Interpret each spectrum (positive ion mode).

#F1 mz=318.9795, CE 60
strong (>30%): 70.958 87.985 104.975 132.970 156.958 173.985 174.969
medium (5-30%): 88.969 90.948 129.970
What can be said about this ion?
Likely inorganic or metal-containing ion.

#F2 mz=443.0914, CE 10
strong (>30%): 443.090 [precursor]
medium (5-30%): 267.059 [C9H12N2NaO6+ (loss of C6H8O6)]
weak (<5%): 383.014 402.005 420.016
Best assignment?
Ion C15H20N2NaO12+, likely [M+Na]+ of C15H20N2O12; structure open. A better scan would help confirm this.

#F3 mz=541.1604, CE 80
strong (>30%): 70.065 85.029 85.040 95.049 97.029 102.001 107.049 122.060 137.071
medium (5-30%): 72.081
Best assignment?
By mass alone: 137.071 C7H9N2O+, 122.060 C7H8NO+, 107.049 C7H7O+, 97.029 C5H5O2+, 95.049 C6H7O+, 85.040 C3H5N2O+, 85.029 C4H5O2+, 72.081 C4H10N+, 70.065 C4H8N+. Candidate ion formulas, none certain: C22H29N4O10S+ (score 0.12, explains 100%). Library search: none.

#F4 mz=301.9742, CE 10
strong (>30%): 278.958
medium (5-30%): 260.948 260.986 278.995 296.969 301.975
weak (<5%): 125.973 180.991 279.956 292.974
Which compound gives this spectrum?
Likely inorganic or metal-containing ion.

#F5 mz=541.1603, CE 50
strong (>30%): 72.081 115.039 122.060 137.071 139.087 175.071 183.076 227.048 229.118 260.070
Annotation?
By mass alone: 139.087 C7H11N2O+, 137.071 C7H9N2O+, 122.060 C7H8NO+, 115.039 C5H7O3+, 72.081 C4H10N+. Candidate ion formulas, none certain: C22H29N4O10S+ (score 0.10, explains 100%). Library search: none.

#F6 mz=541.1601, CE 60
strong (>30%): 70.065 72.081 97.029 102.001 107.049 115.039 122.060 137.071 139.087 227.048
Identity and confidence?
By mass alone: 139.087 C7H11N2O+, 137.071 C7H9N2O+, 122.060 C7H8NO+, 115.039 C5H7O3+, 107.049 C7H7O+, 97.029 C5H5O2+, 72.081 C4H10N+, 70.065 C4H8N+. No confident formula. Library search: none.

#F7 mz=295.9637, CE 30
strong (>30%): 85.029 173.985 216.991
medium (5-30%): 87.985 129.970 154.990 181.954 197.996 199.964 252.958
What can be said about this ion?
Reads as iron adduct ion (FeC13H6NO4+).

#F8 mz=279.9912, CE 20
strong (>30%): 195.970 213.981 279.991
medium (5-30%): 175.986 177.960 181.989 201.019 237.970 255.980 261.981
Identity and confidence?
Likely metal adduct ion.

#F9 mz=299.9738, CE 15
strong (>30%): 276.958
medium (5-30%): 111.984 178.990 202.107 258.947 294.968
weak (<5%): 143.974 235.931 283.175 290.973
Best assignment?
Likely inorganic or metal-containing ion.

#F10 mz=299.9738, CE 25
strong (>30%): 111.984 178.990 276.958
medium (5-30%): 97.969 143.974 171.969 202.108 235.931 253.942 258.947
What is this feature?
Likely inorganic or metal-containing ion.

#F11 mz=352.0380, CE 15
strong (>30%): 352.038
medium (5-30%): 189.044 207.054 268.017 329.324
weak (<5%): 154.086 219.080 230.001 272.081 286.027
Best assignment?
Losses from the precursor: SO3 to 272.081. No confident formula. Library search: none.

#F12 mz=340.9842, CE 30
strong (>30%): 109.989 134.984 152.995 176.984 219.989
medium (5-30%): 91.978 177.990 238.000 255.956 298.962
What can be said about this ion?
Likely metal adduct ion.

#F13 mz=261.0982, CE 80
strong (>30%): 99.043 114.066 [C4H8N3O+ (loss of C8H5NO2)]
medium (5-30%): 56.965 72.045 [C3H6NO+ (loss of C9H7N3O2)] 84.045 [C4H6NO+ (loss of C8H7N3O2)] 87.929 98.035 [C3H4N3O+ (loss of C9H9NO2)] 189.969
weak (<5%): 73.040 113.059
Identity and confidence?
Tentative composition C12H13N4O3+. A better scan would help confirm this.

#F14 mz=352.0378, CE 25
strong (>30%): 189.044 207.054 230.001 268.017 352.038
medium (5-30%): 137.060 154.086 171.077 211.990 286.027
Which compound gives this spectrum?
By mass alone: 137.060 C8H9O2+. No confident formula. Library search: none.

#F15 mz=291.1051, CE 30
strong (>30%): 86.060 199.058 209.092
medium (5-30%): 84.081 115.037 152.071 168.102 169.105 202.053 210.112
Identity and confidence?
By mass alone: 152.071 C8H10NO2+, 86.060 C4H8NO+, 84.081 C5H10N+. No confident formula. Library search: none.

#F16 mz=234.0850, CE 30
strong (>30%): 136.062 137.060 [C8H9O2+ (loss of CH4N3NaO)] 174.077 [C8H11N2NaO+•] 192.052 [C7H9N2NaO3+•] 234.086 [precursor]
medium (5-30%): 148.062 170.072 171.055 188.082 216.124
Which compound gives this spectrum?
Ion C9H13N3NaO3+, likely [M+Na]+ of C9H13N3O3; structure open. Another ion of the same compound would help confirm this.

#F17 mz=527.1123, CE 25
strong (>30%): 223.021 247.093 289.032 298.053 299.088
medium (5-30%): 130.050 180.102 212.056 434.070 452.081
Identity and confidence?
Losses from the precursor: C2H5NO2 to 452.081. By mass alone: 130.050 C5H8NO3+. Candidate ion formulas, none certain: C25H23N2O9S+ (score 0.43, explains 93%). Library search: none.

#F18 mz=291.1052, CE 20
strong (>30%): 199.058 [C7H12NaO5+ (loss of C3H8O3)] 291.106 [precursor]
medium (5-30%): 86.060 115.037 [C3H8NaO3+ (loss of C7H12O5)] 116.997 146.081 202.054 220.906 230.891 248.901
Identity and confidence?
Ion C10H20NaO8+, likely [M+Na]+ of C10H20O8; structure open. A better scan would help confirm this.
Ranked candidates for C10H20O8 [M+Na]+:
- COC1C(O)C(CO)OC(OCC(O)CO)C1O 17%
- COC1C(CO)OC(OCC(O)CO)C(O)C1O 5%
- COC1C(OCC(O)CO)OC(CO)C(O)C1O 5%
- something else 73%

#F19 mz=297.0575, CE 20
strong (>30%): 132.048 [C5H10NOS+ (loss of C4H7NO4S)] 176.038 [C6H10NO3S+ (loss of C3H7NO2S)]
medium (5-30%): 134.064 [C5H12NOS+ (loss of C4H5NO4S)] 178.054 [C6H12NO3S+ (loss of C3H5NO2S)] 190.036 [C7H12NOS2+ (loss of C2H5NO4)] 190.976 [C4H3N2O5S+ (loss of C5H14S)] 207.063 [C7H15N2OS2+ (loss of C2H2O4)] 251.180 279.232 297.056 [precursor]
What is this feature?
Tentative composition C9H17N2O5S2+. Class: Carboxylic acids and derivatives.

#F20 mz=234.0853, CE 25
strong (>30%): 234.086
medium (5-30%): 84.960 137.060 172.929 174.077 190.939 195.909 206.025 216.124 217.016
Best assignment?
Tentative composition C9H13N3NaO3+. Another ion of the same compound would help confirm this.

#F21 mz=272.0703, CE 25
strong (>30%): 156.059 [C6H10N3S+ (loss of C4H4O4)] 272.069 [precursor]
medium (5-30%): 96.068 97.076 [C5H9N2+ (loss of C5H5NO4S)] 138.103 [C7H12N3+ (loss of C3H2O4S)] 141.066 [C6H9N2O2+ (loss of C4H5NO2S)] 150.103 [C8H12N3+ (loss of C2H2O4S)] 184.090 [C8H14N3S+ (loss of C2O4)] 208.072 [C9H10N3O3+ (loss of CH4OS)] 228.080 [C9H14N3O2S+ (loss of CO2)]
Which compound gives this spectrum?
Tentative composition C10H14N3O4S+.

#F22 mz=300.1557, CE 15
strong (>30%): 168.113 [C8H14N3O+ (loss of C5H8O4)] 300.156 [precursor]
weak (<5%): 124.040 276.958 282.061 283.176
Annotation?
Ion C13H22N3O5+, likely [M+H]+ of C13H21N3O5; structure open. Class: Pyrimidine nucleosides.
Ranked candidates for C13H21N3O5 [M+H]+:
- CCCCc1cn(C2OC(CO)C(O)C2O)c(=O)nc1N 22%
- CCN(CC)c1ccn(C2OC(CO)C(O)C2O)c(=O)n1 12%
- CCCCNc1ccn(C2OC(CO)C(O)C2O)c(=O)n1 8%
- something else 58%

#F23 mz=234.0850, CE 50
strong (>30%): 160.062 174.078 [C8H11N2NaO+•]
medium (5-30%): 56.965 84.960 91.054 [C7H7+ (loss of C2H6N3NaO3)] 109.076 [C6H9N2+ (loss of C3H4NNaO3)] 130.065 131.060 [C8H7N2+ (loss of CH6NNaO3)] 146.060 [C9H8NO+ (loss of H5N2NaO2)] 200.093
Best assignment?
Ion C9H13N3NaO3+, likely [M+Na]+ of C9H13N3O3; structure open. Another ion of the same compound would help confirm this.

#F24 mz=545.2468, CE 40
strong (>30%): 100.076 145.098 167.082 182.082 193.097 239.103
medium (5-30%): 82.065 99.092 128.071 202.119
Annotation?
By mass alone: 167.082 C8H11N2O2+, 145.098 C6H13N2O2+, 128.071 C6H10NO2+, 100.076 C5H10NO+, 99.092 C5H11N2+, 82.065 C5H8N+. No confident formula. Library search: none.

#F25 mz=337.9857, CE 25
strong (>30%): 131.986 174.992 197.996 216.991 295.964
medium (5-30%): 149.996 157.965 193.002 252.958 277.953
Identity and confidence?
Likely inorganic or metal-containing ion. A better scan would help confirm this.

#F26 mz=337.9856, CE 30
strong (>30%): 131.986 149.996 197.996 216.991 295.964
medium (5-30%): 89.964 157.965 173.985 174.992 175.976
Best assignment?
Likely inorganic or metal-containing ion. A better scan would help confirm this.

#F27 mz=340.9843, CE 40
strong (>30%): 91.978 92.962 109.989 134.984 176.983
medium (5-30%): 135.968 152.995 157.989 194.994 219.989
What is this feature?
Likely metal adduct ion.

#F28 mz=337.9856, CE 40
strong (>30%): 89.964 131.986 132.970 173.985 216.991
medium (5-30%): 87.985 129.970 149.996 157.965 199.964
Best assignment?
Likely inorganic or metal-containing ion.

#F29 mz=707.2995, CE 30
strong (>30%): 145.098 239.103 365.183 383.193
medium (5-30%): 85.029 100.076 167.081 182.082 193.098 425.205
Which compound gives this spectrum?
Losses from the precursor: C12H20O10 to 383.193. By mass alone: 167.081 C8H11N2O2+, 145.098 C6H13N2O2+, 100.076 C5H10NO+, 85.029 C4H5O2+. Candidate ion formulas, none certain: C29H47N4O16+ (score 0.13, explains 100%). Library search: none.

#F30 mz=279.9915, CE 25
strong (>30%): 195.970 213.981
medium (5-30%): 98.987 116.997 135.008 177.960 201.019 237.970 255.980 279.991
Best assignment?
Likely metal adduct ion.

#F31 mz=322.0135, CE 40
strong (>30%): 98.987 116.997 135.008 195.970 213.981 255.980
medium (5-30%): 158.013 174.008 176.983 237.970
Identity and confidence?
Reads as calcium adduct ion (CaC14H11O5Na+).

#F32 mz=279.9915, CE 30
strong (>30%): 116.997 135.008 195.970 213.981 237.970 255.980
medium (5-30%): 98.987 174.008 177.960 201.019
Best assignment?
Likely metal adduct ion.

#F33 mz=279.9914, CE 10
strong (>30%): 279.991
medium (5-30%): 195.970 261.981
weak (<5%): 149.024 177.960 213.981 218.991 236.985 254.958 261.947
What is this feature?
Likely metal adduct ion.

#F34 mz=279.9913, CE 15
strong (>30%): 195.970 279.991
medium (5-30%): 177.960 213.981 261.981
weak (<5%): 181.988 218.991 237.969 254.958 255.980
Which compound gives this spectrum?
Likely metal adduct ion.

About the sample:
Study organism: Homo sapiens
Study: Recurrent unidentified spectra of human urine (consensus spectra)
